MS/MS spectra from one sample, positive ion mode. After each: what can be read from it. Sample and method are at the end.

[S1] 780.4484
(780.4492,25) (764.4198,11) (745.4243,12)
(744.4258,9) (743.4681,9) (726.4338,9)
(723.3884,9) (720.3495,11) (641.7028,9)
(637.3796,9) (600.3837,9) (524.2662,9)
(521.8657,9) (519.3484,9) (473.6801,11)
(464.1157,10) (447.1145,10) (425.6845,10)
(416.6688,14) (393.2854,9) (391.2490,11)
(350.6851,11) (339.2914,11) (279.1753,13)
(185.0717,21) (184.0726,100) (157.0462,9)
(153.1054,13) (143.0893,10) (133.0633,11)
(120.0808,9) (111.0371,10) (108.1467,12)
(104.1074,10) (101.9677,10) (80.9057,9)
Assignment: Low-mass fragments fit 120.0808 C8H10N+, 104.1074 C5H14NO+. It comes off at 6.7 min.

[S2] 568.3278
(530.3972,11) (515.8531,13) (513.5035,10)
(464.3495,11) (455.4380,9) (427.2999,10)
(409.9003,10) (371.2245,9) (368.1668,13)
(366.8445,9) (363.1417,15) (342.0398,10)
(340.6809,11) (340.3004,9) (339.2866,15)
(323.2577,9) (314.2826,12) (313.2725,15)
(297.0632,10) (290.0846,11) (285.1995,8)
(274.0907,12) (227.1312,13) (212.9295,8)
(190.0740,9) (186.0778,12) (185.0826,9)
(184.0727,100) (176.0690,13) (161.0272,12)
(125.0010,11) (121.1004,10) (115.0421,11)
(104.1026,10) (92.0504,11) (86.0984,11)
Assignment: Low-mass fragments fit 121.1004 C9H13+, 92.0504 C6H6N+. It comes off at 7.0 min.

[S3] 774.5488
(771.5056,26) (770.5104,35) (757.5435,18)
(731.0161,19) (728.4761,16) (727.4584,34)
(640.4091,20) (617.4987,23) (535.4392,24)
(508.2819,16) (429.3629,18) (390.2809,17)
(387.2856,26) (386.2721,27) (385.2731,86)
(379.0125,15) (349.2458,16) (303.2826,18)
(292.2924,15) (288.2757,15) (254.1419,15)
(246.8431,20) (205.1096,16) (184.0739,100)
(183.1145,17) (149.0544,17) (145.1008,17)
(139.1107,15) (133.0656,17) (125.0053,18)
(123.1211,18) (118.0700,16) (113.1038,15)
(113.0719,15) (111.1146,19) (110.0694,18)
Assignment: Low-mass fragments fit 145.1008 C11H13+, 113.0719 C5H9N2O+. It comes off at 9.8 min.

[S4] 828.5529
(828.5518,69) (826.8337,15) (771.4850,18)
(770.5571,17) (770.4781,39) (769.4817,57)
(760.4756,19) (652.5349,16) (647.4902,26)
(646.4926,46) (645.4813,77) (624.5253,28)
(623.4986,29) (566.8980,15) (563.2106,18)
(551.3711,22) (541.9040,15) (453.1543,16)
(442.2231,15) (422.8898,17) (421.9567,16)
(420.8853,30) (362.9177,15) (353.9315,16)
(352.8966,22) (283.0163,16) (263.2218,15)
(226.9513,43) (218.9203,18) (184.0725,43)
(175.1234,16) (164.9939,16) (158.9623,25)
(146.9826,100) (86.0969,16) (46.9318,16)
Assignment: Best ion formula, uncertain: C46H80NNaO8P+. It comes off at 13.2 min.

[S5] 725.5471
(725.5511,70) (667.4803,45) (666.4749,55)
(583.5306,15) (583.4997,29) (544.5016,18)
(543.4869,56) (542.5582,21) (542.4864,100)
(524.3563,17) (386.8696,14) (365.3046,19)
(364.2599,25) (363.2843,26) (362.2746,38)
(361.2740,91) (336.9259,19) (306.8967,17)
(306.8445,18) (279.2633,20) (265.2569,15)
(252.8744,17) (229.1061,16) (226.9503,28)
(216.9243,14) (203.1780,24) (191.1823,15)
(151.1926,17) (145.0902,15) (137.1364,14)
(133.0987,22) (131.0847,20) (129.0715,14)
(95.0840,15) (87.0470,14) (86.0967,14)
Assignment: Neutral losses: C3H9N to 666.4749. Low-mass fragments fit 131.0847 C10H11+, 86.0967 C5H12N+. It comes off at 13.2 min.

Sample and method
Organism: Mus musculus
Acquired on: maXis
Preparation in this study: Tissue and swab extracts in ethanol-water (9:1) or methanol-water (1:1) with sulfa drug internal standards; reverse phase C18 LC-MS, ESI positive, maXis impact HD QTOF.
Run details: method: extraction ethanol-water (9:1); C18 positive ESI; extract: ethanol-water (9:1); genotype: germ free; health: healthy; sex: female
Study: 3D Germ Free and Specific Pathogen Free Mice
